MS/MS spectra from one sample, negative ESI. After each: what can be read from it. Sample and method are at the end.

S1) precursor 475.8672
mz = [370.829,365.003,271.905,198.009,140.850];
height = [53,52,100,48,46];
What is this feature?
Reads as inorganic or metal-containing ion. Retention 0.1 min. Collision energy 35.

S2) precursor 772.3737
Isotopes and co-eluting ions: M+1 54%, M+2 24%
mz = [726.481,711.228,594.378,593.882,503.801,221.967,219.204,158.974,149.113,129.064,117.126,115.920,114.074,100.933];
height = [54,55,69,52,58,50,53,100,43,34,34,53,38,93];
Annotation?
Unknown. Retention 0.3 min. Collision energy 35.

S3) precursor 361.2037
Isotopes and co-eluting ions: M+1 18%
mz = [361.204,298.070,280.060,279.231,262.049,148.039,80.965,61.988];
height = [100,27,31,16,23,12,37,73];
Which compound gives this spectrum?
Tentative composition C18H33O5S-. This ion alone may not settle the call. Retention 1.7 min. Collision energy 35.

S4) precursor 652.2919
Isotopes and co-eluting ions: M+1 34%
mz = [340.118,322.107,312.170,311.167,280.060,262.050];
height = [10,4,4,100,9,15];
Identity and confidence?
Candidate ion formulas, none certain: C39H42NO8- (83% of fragment height). Retention 1.8 min. Collision energy 35.

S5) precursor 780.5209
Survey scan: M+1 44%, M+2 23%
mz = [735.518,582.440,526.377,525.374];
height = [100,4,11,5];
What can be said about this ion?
C39H70N7O9-; most likely C38H69N7O7 as [M+HCOO]-. No structure assigned. Class: Carboxylic acids and derivatives. This scan alone may not settle the call. Retention 2.1 min. Collision energy 35.

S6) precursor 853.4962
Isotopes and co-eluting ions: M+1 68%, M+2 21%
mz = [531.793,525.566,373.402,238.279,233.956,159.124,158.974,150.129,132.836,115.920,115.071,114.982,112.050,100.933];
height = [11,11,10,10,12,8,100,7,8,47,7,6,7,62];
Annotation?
Unknown. Retention 2.2 min. Collision energy 35.

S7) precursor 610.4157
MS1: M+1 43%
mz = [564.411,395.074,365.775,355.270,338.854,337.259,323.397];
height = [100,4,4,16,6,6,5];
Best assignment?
Candidate ion formulas, none certain: C30H60NO11- (66% of fragment height). Neutral losses: CH2O2 to 564.411. Retention 2.3 min. Collision energy 35.

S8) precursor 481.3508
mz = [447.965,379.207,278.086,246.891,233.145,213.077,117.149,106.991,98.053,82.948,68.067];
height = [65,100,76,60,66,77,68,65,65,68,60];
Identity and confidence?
Tentative composition C28H49O6-. This scan alone may not settle the call. Much of the strong signal is not assigned to this ion. Retention 2.3 min. Collision energy 35.

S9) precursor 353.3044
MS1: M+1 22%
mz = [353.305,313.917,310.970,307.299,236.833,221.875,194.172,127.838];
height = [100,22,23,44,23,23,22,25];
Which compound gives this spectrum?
Tentative composition C22H41O3-. This ion alone may not settle the call. Retention 2.7 min. Collision energy 35.

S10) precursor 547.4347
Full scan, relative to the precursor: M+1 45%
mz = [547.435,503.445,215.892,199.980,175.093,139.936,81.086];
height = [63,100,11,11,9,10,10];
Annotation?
Tentative composition C34H59O5-. This ion alone may not settle the call. Retention 2.8 min. Collision energy 35.
Peak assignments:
- 547.435: C34H59O5- precursor
- 503.445: C33H59O3- (loss of CO2)

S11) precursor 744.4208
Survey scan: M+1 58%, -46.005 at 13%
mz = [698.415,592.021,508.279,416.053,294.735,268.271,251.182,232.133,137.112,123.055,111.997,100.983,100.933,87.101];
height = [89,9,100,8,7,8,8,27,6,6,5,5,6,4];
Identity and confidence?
Tentative composition C43H58N3O8-. Retention 3.0 min. Collision energy 35.
Peak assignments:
- 698.415: C42H56N3O6- (loss of CH2O2)
- 232.133: C14H18NO2-
- 123.055: C6H7N2O-

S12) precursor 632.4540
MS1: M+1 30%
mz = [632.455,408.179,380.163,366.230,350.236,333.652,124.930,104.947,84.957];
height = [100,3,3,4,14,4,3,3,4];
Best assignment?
Candidate ion formulas, none certain: C37H62NO7- (35% of fragment height). Retention 3.1 min. Collision energy 35.

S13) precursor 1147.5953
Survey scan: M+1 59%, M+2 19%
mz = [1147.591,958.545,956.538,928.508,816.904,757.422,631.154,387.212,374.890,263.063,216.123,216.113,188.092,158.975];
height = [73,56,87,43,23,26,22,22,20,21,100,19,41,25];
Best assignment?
C54H90ClN6O18-; most likely C54H90N6O18 as [M+Cl]-. No structure assigned. What was isolated is the M+2 isotope of that ion. Retention 3.2 min. Collision energy 35.

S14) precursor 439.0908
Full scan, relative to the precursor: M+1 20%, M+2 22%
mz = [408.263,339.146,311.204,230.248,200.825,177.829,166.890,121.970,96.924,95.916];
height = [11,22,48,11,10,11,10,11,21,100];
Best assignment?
Reads as inorganic or metal-containing ion. Retention 3.7 min. Collision energy 35.

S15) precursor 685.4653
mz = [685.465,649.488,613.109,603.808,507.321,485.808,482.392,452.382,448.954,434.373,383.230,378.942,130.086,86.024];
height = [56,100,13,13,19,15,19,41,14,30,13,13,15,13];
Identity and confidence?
Neutral losses: HCl to 649.488. Retention 3.8 min. Collision energy 35.

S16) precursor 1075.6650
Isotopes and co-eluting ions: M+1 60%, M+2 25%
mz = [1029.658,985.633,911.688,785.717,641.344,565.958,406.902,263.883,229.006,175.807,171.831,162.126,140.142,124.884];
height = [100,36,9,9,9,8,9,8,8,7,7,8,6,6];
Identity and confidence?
Neutral losses: CH2O2 to 1029.658. Retention 4.1 min. Collision energy 35.

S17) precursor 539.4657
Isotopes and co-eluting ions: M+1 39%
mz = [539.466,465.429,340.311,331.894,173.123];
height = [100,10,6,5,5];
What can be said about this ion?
Tentative composition C33H63O5-. Retention 4.5 min. Collision energy 35.

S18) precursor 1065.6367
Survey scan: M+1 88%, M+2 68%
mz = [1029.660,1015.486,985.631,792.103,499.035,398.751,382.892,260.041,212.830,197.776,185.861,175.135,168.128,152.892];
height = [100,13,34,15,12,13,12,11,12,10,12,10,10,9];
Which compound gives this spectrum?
Neutral losses: HCl to 1029.660. Retention 4.6 min. Collision energy 35.

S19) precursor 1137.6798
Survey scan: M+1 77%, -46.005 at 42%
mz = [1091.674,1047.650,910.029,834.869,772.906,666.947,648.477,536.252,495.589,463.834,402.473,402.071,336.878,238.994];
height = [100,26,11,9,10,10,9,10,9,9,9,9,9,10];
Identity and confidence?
Neutral losses: CH2O2 to 1091.674. Retention 4.9 min. Collision energy 35.

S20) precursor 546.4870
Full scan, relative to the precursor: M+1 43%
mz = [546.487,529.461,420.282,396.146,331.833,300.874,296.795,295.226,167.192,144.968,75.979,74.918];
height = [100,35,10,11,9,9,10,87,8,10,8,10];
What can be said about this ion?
Candidate ion formulas, none certain: C35H64NO3- (36% of fragment height). Neutral losses: NH3 to 529.461. Retention 5.1 min. Collision energy 35.

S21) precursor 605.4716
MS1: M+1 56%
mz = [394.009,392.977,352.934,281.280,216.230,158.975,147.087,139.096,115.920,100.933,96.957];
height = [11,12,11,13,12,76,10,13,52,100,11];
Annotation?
Tentative composition C37H63O6-. What was isolated is the M+2 isotope of that ion. Retention 5.8 min. Collision energy 35.

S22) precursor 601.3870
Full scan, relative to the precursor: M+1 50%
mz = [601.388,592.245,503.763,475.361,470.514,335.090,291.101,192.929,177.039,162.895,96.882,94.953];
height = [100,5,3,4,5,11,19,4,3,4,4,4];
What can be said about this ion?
Candidate ion formulas, none certain: C32H58O8P- (52% of fragment height). Retention 6.1 min. Collision energy 35.

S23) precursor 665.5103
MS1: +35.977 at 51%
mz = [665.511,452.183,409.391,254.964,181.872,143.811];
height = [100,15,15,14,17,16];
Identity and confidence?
Reads as inorganic or metal-containing ion. Retention 6.2 min. Collision energy 35.

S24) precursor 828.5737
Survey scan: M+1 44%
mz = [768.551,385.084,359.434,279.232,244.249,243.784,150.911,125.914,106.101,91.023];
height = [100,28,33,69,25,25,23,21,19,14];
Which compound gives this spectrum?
Tentative composition C45H83NO10P-. Retention 6.8 min. Collision energy 35.

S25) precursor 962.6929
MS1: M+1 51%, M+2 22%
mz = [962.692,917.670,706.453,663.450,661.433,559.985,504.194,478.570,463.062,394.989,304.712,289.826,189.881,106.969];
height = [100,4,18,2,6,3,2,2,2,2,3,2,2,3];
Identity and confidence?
Neutral losses: CH3NO to 917.670. Retention 6.9 min. Collision energy 35.

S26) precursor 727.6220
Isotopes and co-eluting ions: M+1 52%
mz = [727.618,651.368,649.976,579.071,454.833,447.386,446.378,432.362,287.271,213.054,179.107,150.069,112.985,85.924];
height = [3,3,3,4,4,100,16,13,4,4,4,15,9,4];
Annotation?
Candidate ion formulas, none certain: C47H83O5- (66% of fragment height). Assuming C47H83O5-: peaks explained: 447.386 C29H51O3-, 179.107 C11H15O2-. Retention 7.0 min. Collision energy 35.

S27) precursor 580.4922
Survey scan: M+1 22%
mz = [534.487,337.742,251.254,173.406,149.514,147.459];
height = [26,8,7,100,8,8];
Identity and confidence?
Tentative composition C35H66NO5-. Much of the strong signal is not assigned to this ion. Retention 7.0 min. Collision energy 35.

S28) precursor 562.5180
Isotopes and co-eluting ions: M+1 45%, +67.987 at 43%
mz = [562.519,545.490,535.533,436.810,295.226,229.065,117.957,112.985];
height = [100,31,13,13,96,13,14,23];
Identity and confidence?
Candidate ion formulas, none certain: C36H68NO3- (55% of fragment height). If right, neutral C36H69NO3, [M-H]-. Assuming C36H68NO3-: peaks explained: 545.490 C36H65O3-, 295.226 C18H31O3-. Neutral losses: NH3 to 545.490. Retention 7.1 min. Collision energy 35.

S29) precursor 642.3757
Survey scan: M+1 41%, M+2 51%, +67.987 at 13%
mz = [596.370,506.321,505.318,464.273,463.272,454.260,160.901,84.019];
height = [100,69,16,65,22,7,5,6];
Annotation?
Candidate ion formulas, none certain: C35H52N3O8- (95% of fragment height). Neutral losses: CH2O2 to 596.370. Retention 7.1 min. Collision energy 35.

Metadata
Organism or sample type: Homo sapiens
Acquired on: Obitrap ID-X Tribrid
Clinical group: deceased body donor
Decomposition stage: Skeletonised
Method: HILIC, negative ESI, metabolomics
Time: 219 days post-mortem
Material: tibial bone
Dataset: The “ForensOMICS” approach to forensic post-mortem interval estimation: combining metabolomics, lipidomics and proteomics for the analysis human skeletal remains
